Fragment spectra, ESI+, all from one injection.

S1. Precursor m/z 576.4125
89.0561 -> 6
121.0619 -> 3
133.0831 -> 7
147.0780 -> 2
165.0887 -> 3
177.1110 -> 3 [C8H17O4+ from *CCOCCOCCOCCO]
233.1900 -> 7
234.1920 -> 2
277.2169 -> 8 [C18H29O2+ from *CCOCCOc1ccc(C(C)(C)CC(C)(C)C)cc1]
278.2223 -> 2
447.2598 -> 3 [C22H39O9+ from *c1ccc(OCCOCCOCCOCCOCCOCCOCCOCCO)cc1]
559.3867 -> 28 [C30H55O9+ (loss of NH3)]
560.3879 -> 7
576.4127 -> 100 [C30H58NO9+ (precursor)]
Call: [M+NH4]+ of C30H54O9, probably Anapoe-X-114, CC(C)(C)CC(C)(C)c1ccc(OCCOCCOCCOCCOCCOCCOCCOCCO)cc1. tR 12.5 min.
Chance of each structure for C30H54O9 [M+NH4]+: Anapoe-X-114, CC(C)(C)CC(C)(C)c1ccc(OCCOCCOCCOCCOCCOCCOCCOCCO)cc1: 75%; CCCCCCCCc1ccc(OCCOCCOCCOCCOCCOCCOCCOCCO)cc1: 4%; not listed: 21%

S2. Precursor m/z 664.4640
87.0400 -> 3
89.0557 -> 17
121.0617 -> 3
133.0827 -> 11
147.0777 -> 4
165.0899 -> 4 [C10H13O2+]
177.1111 -> 5 [C8H17O4+]
233.1906 -> 17
259.2078 -> 2
277.2161 -> 15 [C18H29O2+]
278.2224 -> 3
647.4358 -> 18 [C34H63O11+ (loss of NH3)]
648.4445 -> 5
664.4642 -> 100
Call: [M+NH4]+ of C34H62O11; best candidate, uncertain: Oxtoxynol-10, CC(C)(C)CC(C)(C)c1ccc(OCCOCCOCCOCCOCCOCCOCCOCCOCCOCCO)cc1. Class: Benzene and substituted derivatives. tR 12.5 min.
Chance of each structure for C34H62O11 [M+NH4]+: Oxtoxynol-10, CC(C)(C)CC(C)(C)c1ccc(OCCOCCOCCOCCOCCOCCOCCOCCOCCOCCO)cc1: 58%; CCCCCCCCc1ccc(OCCOCCOCCOCCOCCOCCOCCOCCOCCOCCO)cc1: 10%; CCCCCC(C)(C)c1ccc(OCCOCCOCCOCCOCCOCCOCCOCCOCCOCCO)cc1: 4%; not listed: 28%

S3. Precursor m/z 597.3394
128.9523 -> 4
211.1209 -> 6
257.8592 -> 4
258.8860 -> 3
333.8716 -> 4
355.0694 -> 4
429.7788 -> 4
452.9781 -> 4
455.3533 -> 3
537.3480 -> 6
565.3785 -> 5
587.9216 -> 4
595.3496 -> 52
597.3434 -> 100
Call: Ion formula C30H54KO9+; adduct and structure open. Another ion of the same compound would help confirm this. tR 12.5 min.

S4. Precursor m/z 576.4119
89.0555 -> 5
121.0618 -> 2
133.0829 -> 8
147.0784 -> 2 [C10H11O+]
165.0910 -> 2 [C10H13O2+]
177.1105 -> 4 [C8H17O4+ from *CCOCCOCCOCCO]
233.1904 -> 7
234.1925 -> 1
277.2164 -> 8 [C18H29O2+ from *CCOCCOc1ccc(C(C)(C)CC(C)(C)C)cc1]
447.2593 -> 3 [C22H39O9+ from *c1ccc(OCCOCCOCCOCCOCCOCCOCCOCCO)cc1]
559.3864 -> 27 [C30H55O9+ (loss of NH3)]
560.3884 -> 6
561.3905 -> 2
576.4119 -> 100 [C30H58NO9+ (precursor)]
Call: [M+NH4]+ of C30H54O9, probably Anapoe-X-114, CC(C)(C)CC(C)(C)c1ccc(OCCOCCOCCOCCOCCOCCOCCOCCO)cc1. tR 12.5 min.
Chance of each structure for C30H54O9 [M+NH4]+: Anapoe-X-114, CC(C)(C)CC(C)(C)c1ccc(OCCOCCOCCOCCOCCOCCOCCOCCO)cc1: 75%; CCCCCCCCc1ccc(OCCOCCOCCOCCOCCOCCOCCOCCO)cc1: 4%; not listed: 21%

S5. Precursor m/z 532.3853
89.0556 -> 11
121.0626 -> 8
133.0830 -> 12
147.0795 -> 4 [C10H11O+]
165.0897 -> 7 [C10H13O2+]
177.1092 -> 7
209.1159 -> 3 [C12H17O3+]
233.1891 -> 12
277.2165 -> 13 [C18H29O2+ from *CCOCCOc1ccc(C(C)(C)CC(C)(C)C)cc1]
278.2177 -> 3
403.2328 -> 11 [C20H35O8+ from *c1ccc(OCCOCCOCCOCCOCCOCCOCCO)cc1]
515.3600 -> 42 [C28H51O8+ (loss of NH3)]
516.3624 -> 9
532.3849 -> 100 [C28H54NO8+ (precursor)]
Call: [M+NH4]+ of C28H50O8, probably CC(C)(C)CC(C)(C)c1ccc(OCCOCCOCCOCCOCCOCCOCCO)cc1. tR 12.5 min.
Chance of each structure for C28H50O8 [M+NH4]+: CC(C)(C)CC(C)(C)c1ccc(OCCOCCOCCOCCOCCOCCOCCO)cc1: 76%; CCCCCC(C)(C)c1ccc(OCCOCCOCCOCCOCCOCCOCCO)cc1: 4%; not listed: 20%

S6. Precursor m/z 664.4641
87.0413 -> 3
89.0559 -> 19
121.0620 -> 8
133.0842 -> 19
147.0793 -> 4 [C10H11O+]
149.0956 -> 4 [C10H13O+]
165.0893 -> 8 [C10H13O2+]
177.1112 -> 6 [C8H17O4+]
233.1899 -> 18
234.1932 -> 4
277.2167 -> 18 [C18H29O2+]
647.4375 -> 14 [C34H63O11+ (loss of NH3)]
648.4445 -> 5
664.4636 -> 100 [C34H66NO11+ (precursor)]
Call: [M+NH4]+ of C34H62O11; a weak lead is Oxtoxynol-10, CC(C)(C)CC(C)(C)c1ccc(OCCOCCOCCOCCOCCOCCOCCOCCOCCOCCO)cc1 or something close to it. tR 12.5 min.
Chance of each structure for C34H62O11 [M+NH4]+: Oxtoxynol-10, CC(C)(C)CC(C)(C)c1ccc(OCCOCCOCCOCCOCCOCCOCCOCCOCCOCCO)cc1: 36%; CCCCCCCCc1ccc(OCCOCCOCCOCCOCCOCCOCCOCCOCCOCCO)cc1: 10%; not listed: 54%

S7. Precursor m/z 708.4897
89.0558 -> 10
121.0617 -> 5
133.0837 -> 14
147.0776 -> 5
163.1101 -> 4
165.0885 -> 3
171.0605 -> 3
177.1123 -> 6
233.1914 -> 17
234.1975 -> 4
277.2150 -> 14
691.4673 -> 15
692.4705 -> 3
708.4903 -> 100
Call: Ion formula C36H70NO12+; adduct and structure open. This scan alone may not settle the call. tR 12.5 min.

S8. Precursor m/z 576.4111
89.0559 -> 6
121.0613 -> 2
133.0831 -> 7
165.0902 -> 3 [C10H13O2+]
177.1106 -> 4 [C8H17O4+ from *CCOCCOCCOCCO]
209.1165 -> 2 [C12H17O3+]
233.1892 -> 6
234.1917 -> 2
277.2169 -> 8 [C18H29O2+ from *CCOCCOc1ccc(C(C)(C)CC(C)(C)C)cc1]
321.2433 -> 2
447.2609 -> 3 [C22H39O9+ from *c1ccc(OCCOCCOCCOCCOCCOCCOCCOCCO)cc1]
559.3851 -> 31 [C30H55O9+ (loss of NH3)]
560.3876 -> 7
576.4112 -> 100 [C30H58NO9+ (precursor)]
Call: [M+NH4]+ of C30H54O9, probably Anapoe-X-114, CC(C)(C)CC(C)(C)c1ccc(OCCOCCOCCOCCOCCOCCOCCOCCO)cc1. tR 12.5 min.
Chance of each structure for C30H54O9 [M+NH4]+: Anapoe-X-114, CC(C)(C)CC(C)(C)c1ccc(OCCOCCOCCOCCOCCOCCOCCOCCO)cc1: 75%; CCCCCCCCc1ccc(OCCOCCOCCOCCOCCOCCOCCOCCO)cc1: 4%; not listed: 21%

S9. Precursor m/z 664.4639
87.0402 -> 3
89.0557 -> 16
121.0609 -> 5
133.0838 -> 14
147.0793 -> 5 [C10H11O+]
149.0930 -> 3
165.0897 -> 6 [C10H13O2+]
177.1109 -> 7 [C8H17O4+]
233.1901 -> 24
277.2165 -> 16 [C18H29O2+]
278.2209 -> 3
647.4368 -> 16 [C34H63O11+ (loss of NH3)]
648.4387 -> 3
664.4641 -> 100 [C34H66NO11+ (precursor)]
Call: [M+NH4]+ of C34H62O11; best candidate, uncertain: Oxtoxynol-10, CC(C)(C)CC(C)(C)c1ccc(OCCOCCOCCOCCOCCOCCOCCOCCOCCOCCO)cc1. tR 12.5 min.
Chance of each structure for C34H62O11 [M+NH4]+: Oxtoxynol-10, CC(C)(C)CC(C)(C)c1ccc(OCCOCCOCCOCCOCCOCCOCCOCCOCCOCCO)cc1: 59%; CCCCCCCCc1ccc(OCCOCCOCCOCCOCCOCCOCCOCCOCCOCCO)cc1: 10%; CCCCCC(C)(C)c1ccc(OCCOCCOCCOCCOCCOCCOCCOCCOCCOCCO)cc1: 4%; not listed: 27%

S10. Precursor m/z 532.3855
89.0562 -> 7
121.0623 -> 6
133.0833 -> 11
165.0894 -> 4 [C10H13O2+]
177.1111 -> 5
209.1144 -> 2 [C12H17O3+]
233.1891 -> 8
277.2169 -> 8 [C18H29O2+ from *CCOCCOc1ccc(C(C)(C)CC(C)(C)C)cc1]
321.2426 -> 3
403.2318 -> 7 [C20H35O8+ from *c1ccc(OCCOCCOCCOCCOCCOCCOCCO)cc1]
515.3588 -> 48 [C28H51O8+ (loss of NH3)]
516.3608 -> 9
517.3626 -> 3
532.3848 -> 100 [C28H54NO8+ (precursor)]
Call: [M+NH4]+ of C28H50O8, probably CC(C)(C)CC(C)(C)c1ccc(OCCOCCOCCOCCOCCOCCOCCO)cc1. Class: Benzene and substituted derivatives. tR 12.6 min.
Chance of each structure for C28H50O8 [M+NH4]+: CC(C)(C)CC(C)(C)c1ccc(OCCOCCOCCOCCOCCOCCOCCO)cc1: 76%; CCCCCC(C)(C)c1ccc(OCCOCCOCCOCCOCCOCCOCCO)cc1: 4%; not listed: 20%

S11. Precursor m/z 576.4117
89.0551 -> 8
121.0615 -> 4
133.0834 -> 10
147.0778 -> 3
165.0899 -> 3 [C10H13O2+]
177.1111 -> 5 [C8H17O4+ from *CCOCCOCCOCCO]
209.1171 -> 2 [C12H17O3+]
233.1890 -> 13
277.2179 -> 11 [C18H29O2+ from *CCOCCOc1ccc(C(C)(C)CC(C)(C)C)cc1]
278.2210 -> 2
447.2587 -> 4 [C22H39O9+ from *c1ccc(OCCOCCOCCOCCOCCOCCOCCOCCO)cc1]
559.3834 -> 27 [C30H55O9+ (loss of NH3)]
560.3878 -> 4
576.4105 -> 100 [C30H58NO9+ (precursor)]
Call: [M+NH4]+ of C30H54O9, probably Anapoe-X-114, CC(C)(C)CC(C)(C)c1ccc(OCCOCCOCCOCCOCCOCCOCCOCCO)cc1. tR 12.6 min.
Chance of each structure for C30H54O9 [M+NH4]+: Anapoe-X-114, CC(C)(C)CC(C)(C)c1ccc(OCCOCCOCCOCCOCCOCCOCCOCCO)cc1: 74%; CCCCCCCCc1ccc(OCCOCCOCCOCCOCCOCCOCCOCCO)cc1: 4%; not listed: 22%

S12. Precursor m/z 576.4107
89.0555 -> 13
121.0617 -> 6
133.0834 -> 16
147.0795 -> 4 [C10H11O+]
165.0898 -> 8 [C10H13O2+]
177.1115 -> 6 [C8H17O4+ from *CCOCCOCCOCCO]
209.1180 -> 3 [C12H17O3+]
233.1901 -> 14
234.1935 -> 3
277.2165 -> 20 [C18H29O2+ from *CCOCCOc1ccc(C(C)(C)CC(C)(C)C)cc1]
447.2614 -> 4 [C22H39O9+ from *c1ccc(OCCOCCOCCOCCOCCOCCOCCOCCO)cc1]
559.3832 -> 30 [C30H55O9+ (loss of NH3)]
560.3870 -> 6
576.4107 -> 100 [C30H58NO9+ (precursor)]
Call: [M+NH4]+ of C30H54O9, probably Anapoe-X-114, CC(C)(C)CC(C)(C)c1ccc(OCCOCCOCCOCCOCCOCCOCCOCCO)cc1. Class: Benzene and substituted derivatives. tR 12.6 min.
Chance of each structure for C30H54O9 [M+NH4]+: Anapoe-X-114, CC(C)(C)CC(C)(C)c1ccc(OCCOCCOCCOCCOCCOCCOCCOCCO)cc1: 74%; CCCCCCCCc1ccc(OCCOCCOCCOCCOCCOCCOCCOCCO)cc1: 4%; not listed: 22%

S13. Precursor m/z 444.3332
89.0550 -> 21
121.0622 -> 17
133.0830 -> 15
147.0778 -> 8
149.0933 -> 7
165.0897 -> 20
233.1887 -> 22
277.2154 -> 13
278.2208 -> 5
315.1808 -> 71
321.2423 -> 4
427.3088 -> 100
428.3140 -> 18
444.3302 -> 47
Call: Ion formula C24H46NO6+; adduct and structure open. This scan alone may not settle the call. tR 12.6 min.

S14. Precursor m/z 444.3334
89.0575 -> 20
121.0612 -> 20
133.0828 -> 17
165.0899 -> 22 [C10H13O2+]
177.1096 -> 5
209.1122 -> 4
233.1911 -> 16
277.2153 -> 16
315.1331 -> 3
315.1813 -> 45 [C16H27O6+ from *c1ccc(OCCOCCOCCOCCOCCO)cc1]
316.1877 -> 10
427.3055 -> 100 [C24H43O6+ (loss of NH3)]
428.3047 -> 14
444.3331 -> 34 [C24H46NO6+ (precursor)]
Call: [M+NH4]+ of C24H42O6, probably CC(C)(C)CC(C)(C)c1ccc(OCCOCCOCCOCCOCCO)cc1. This scan alone may not settle the call. tR 12.6 min.
Chance of each structure for C24H42O6 [M+NH4]+: CC(C)(C)CC(C)(C)c1ccc(OCCOCCOCCOCCOCCO)cc1: 72%; not listed: 28%

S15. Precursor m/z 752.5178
87.0438 -> 4 [C4H7O2+]
89.0555 -> 14
133.0840 -> 25
149.0953 -> 3 [C10H13O+]
165.0905 -> 6 [C10H13O2+]
177.1163 -> 6
231.1794 -> 2
233.1913 -> 16
234.1925 -> 5
277.2141 -> 22 [C18H29O2+]
278.2237 -> 7
507.2719 -> 4
735.4908 -> 14 [C38H71O13+ (loss of NH3)]
752.5172 -> 100 [C38H74NO13+ (precursor)]
Call: [M+NH4]+ of C38H70O13; a weak lead is CC(C)(C)CC(C)(C)c1ccc(OCCOCCOCCOCCOCCOCCOCCOCCOCCOCCOCCOCCO)cc1 or something close to it. tR 12.6 min.
Chance of each structure for C38H70O13 [M+NH4]+: CC(C)(C)CC(C)(C)c1ccc(OCCOCCOCCOCCOCCOCCOCCOCCOCCOCCOCCOCCO)cc1: 46%; CCCCCCCCc1ccc(OCCOCCOCCOCCOCCOCCOCCOCCOCCOCCOCCOCCO)cc1: 12%; not listed: 42%

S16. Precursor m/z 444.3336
89.0584 -> 11
121.0627 -> 12
133.0852 -> 9
147.0780 -> 5
165.0895 -> 18 [C10H13O2+]
177.1078 -> 5
209.1131 -> 4
233.1909 -> 13
277.2180 -> 16
315.1796 -> 58 [C16H27O6+ from *c1ccc(OCCOCCOCCOCCOCCO)cc1]
316.1853 -> 10
427.3060 -> 100 [C24H43O6+ (loss of NH3)]
428.3102 -> 11
444.3328 -> 48 [C24H46NO6+ (precursor)]
Call: [M+NH4]+ of C24H42O6, probably CC(C)(C)CC(C)(C)c1ccc(OCCOCCOCCOCCOCCO)cc1. tR 12.7 min.
Chance of each structure for C24H42O6 [M+NH4]+: CC(C)(C)CC(C)(C)c1ccc(OCCOCCOCCOCCOCCO)cc1: 74%; CCCCCC(C)(C)c1ccc(OCCOCCOCCOCCOCCO)cc1: 5%; not listed: 21%

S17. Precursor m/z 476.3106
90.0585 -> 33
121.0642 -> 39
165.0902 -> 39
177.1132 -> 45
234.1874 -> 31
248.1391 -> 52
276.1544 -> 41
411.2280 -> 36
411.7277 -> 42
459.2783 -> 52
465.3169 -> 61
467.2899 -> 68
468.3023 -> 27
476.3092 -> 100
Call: Ion formula probably C20H46NO11+. This scan alone may not settle the call. Some main peaks are unassigned, so the spectrum may be mixed. tR 12.7 min.

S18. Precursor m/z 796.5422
87.0373 -> 5
89.0552 -> 15
121.0644 -> 5 [C8H9O+]
133.0808 -> 12
147.0776 -> 5
163.1061 -> 5
165.0933 -> 6
233.1885 -> 30
234.1960 -> 4
277.2151 -> 9 [C18H29O2+]
278.2269 -> 7
625.3938 -> 8
779.5113 -> 6 [C40H75O14+ (loss of NH3)]
796.5435 -> 100 [C40H78NO14+ (precursor)]
Call: Ion formula probably C40H78NO14+. tR 12.7 min.
Chance of each structure for C40H74O14 [M+NH4]+: Triton X-100.13, CC(C)(C)CC(C)(C)c1ccc(OCCOCCOCCOCCOCCOCCOCCOCCOCCOCCOCCOCCOCCO)cc1: 18%; CCCCCCCCc1ccc(OCCOCCOCCOCCOCCOCCOCCOCCOCCOCCOCCOCCOCCO)cc1: 11%; not listed: 71%

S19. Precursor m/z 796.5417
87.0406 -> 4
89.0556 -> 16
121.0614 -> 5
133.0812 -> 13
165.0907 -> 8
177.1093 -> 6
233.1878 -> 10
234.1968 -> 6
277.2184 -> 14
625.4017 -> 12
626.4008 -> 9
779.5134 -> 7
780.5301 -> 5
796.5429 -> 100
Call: Ion formula C40H78NO14+; adduct and structure open. This scan alone may not settle the call. tR 12.7 min.

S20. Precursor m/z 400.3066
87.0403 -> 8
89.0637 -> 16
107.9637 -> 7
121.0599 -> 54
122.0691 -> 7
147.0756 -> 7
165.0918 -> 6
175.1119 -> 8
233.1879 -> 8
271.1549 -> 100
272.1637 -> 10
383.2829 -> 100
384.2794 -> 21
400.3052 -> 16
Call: Ion formula C22H42NO5+; adduct and structure open. This scan alone may not settle the call. tR 12.7 min.

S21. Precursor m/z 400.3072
121.0635 -> 21 [C8H9O+]
133.0753 -> 7
147.0791 -> 6 [C10H11O+]
160.0854 -> 4
165.0884 -> 17
183.1035 -> 8
209.1158 -> 7 [C12H17O3+ (loss of C10H25NO2)]
233.1618 -> 6
271.1542 -> 100 [C14H23O5+ (loss of C8H19N)]
272.1568 -> 12
383.2787 -> 75 [C22H39O5+ (loss of NH3)]
384.2802 -> 17
385.2816 -> 5
400.3073 -> 18 [C22H42NO5+ (precursor)]
Call: [M+NH4]+ of C22H38O5; best candidate, uncertain: Triton X-45(n=4), CC(C)(C)CC(C)(C)c1ccc(OCCOCCOCCOCCO)cc1. tR 12.8 min.
Chance of each structure for C22H38O5 [M+NH4]+: Triton X-45(n=4), CC(C)(C)CC(C)(C)c1ccc(OCCOCCOCCOCCO)cc1: 66%; CCCCCC(C)(C)c1ccc(OCCOCCOCCOCCO)cc1: 3%; not listed: 31%

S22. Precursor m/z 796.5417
87.0393 -> 6
89.0561 -> 31
121.0600 -> 7
131.0644 -> 6
133.0847 -> 25
163.1124 -> 5 [C11H15O+]
190.9018 -> 5
233.1895 -> 35
259.2073 -> 6
277.2150 -> 22 [C18H29O2+]
625.3962 -> 7
626.4005 -> 7
779.5201 -> 8
796.5468 -> 100 [C40H78NO14+ (precursor)]
Call: Ion formula probably C40H78NO14+. tR 12.8 min.
Chance of each structure for C40H74O14 [M+NH4]+: Triton X-100.13, CC(C)(C)CC(C)(C)c1ccc(OCCOCCOCCOCCOCCOCCOCCOCCOCCOCCOCCOCCOCCO)cc1: 18%; CCCCCCCCc1ccc(OCCOCCOCCOCCOCCOCCOCCOCCOCCOCCOCCOCCOCCO)cc1: 9%; not listed: 73%

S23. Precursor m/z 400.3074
89.0613 -> 5
121.0636 -> 11 [C8H9O+]
133.0890 -> 6
147.0665 -> 6
165.0893 -> 11 [C10H13O2+]
177.1299 -> 8
186.8845 -> 7
201.0884 -> 7 [C13H13O2+ (loss of C9H29NO3)]
271.1548 -> 100 [C14H23O5+ (loss of C8H19N)]
287.1897 -> 7
383.2792 -> 55 [C22H39O5+ (loss of NH3)]
384.2843 -> 9
385.2842 -> 5
400.3111 -> 9
Call: [M+NH4]+ of C22H38O5; best candidate, uncertain: Triton X-45(n=4), CC(C)(C)CC(C)(C)c1ccc(OCCOCCOCCOCCO)cc1. tR 12.8 min.
Chance of each structure for C22H38O5 [M+NH4]+: Triton X-45(n=4), CC(C)(C)CC(C)(C)c1ccc(OCCOCCOCCOCCO)cc1: 65%; CCCCCC(C)(C)c1ccc(OCCOCCOCCOCCO)cc1: 3%; not listed: 32%

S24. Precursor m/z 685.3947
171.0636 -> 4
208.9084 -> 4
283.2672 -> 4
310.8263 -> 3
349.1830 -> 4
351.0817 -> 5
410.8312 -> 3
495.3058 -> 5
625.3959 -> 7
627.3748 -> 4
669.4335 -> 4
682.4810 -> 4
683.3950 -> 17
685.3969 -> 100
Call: Ion formula C34H62KO11+; adduct and structure open. Another ion of the same compound would help confirm this. tR 12.8 min.

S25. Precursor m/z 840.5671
89.0564 -> 8
121.0625 -> 5
133.0817 -> 6
142.9437 -> 3
233.1910 -> 18
234.1923 -> 3
277.2156 -> 9 [C18H29O2+]
321.2435 -> 3
669.4210 -> 16
670.4254 -> 7
671.4428 -> 3
823.5546 -> 6
824.5557 -> 5
840.5667 -> 100 [C42H82NO15+ (precursor)]
Call: Ion formula probably C42H82NO15+. tR 12.9 min.
Chance of each structure for C42H78O15 [M+NH4]+: CCCCCCCCc1ccc(OCCOCCOCCOCCOCCOCCOCCOCCOCCOCCOCCOCCOCCOCCO)cc1: 13%; Triton X-100.14, CC(C)(C)CC(C)(C)c1ccc(OCCOCCOCCOCCOCCOCCOCCOCCOCCOCCOCCOCCOCCOCCO)cc1: 8%; not listed: 79%

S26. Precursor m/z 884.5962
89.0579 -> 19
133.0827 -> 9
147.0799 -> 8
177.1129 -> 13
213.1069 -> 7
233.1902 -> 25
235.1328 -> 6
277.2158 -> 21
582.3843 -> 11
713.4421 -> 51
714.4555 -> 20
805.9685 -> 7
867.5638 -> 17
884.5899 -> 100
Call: Precursor loses NH3 to 867.5638. Small ions: 89.0579 C4H9O2+. Possible markers: 89.0579 (polyethylene glycol unit). No confident formula. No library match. tR 12.9 min.

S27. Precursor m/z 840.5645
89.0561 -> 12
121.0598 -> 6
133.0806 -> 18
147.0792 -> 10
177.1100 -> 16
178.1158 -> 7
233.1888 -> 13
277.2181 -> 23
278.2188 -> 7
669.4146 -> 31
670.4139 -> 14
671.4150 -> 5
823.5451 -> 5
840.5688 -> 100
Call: Ion formula C42H82NO15+; adduct and structure open. This scan alone may not settle the call. tR 12.9 min.

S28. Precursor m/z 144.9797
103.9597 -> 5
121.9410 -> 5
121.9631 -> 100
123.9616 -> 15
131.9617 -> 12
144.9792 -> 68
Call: Likely inorganic or metal-containing ion. This scan alone may not settle the call. tR 12.9 min.

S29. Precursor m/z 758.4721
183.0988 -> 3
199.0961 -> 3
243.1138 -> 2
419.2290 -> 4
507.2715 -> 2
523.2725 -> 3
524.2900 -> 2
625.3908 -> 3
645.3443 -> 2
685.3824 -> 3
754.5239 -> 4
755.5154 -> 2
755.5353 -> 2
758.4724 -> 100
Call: Ion formula C32H72NO18+; adduct and structure open. Another ion of the same compound would help confirm this. tR 12.9 min.

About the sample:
Species: Citrus sinensis
Mass spectrometer: maXis 4G
Study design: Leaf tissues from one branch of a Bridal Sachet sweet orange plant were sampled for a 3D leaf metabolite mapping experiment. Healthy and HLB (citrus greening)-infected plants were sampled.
Sample metadata: material: leaf; extract: ethanol (100%)
Project: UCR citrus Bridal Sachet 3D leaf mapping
Tags: citrus, orange, HLB, greening, leaf
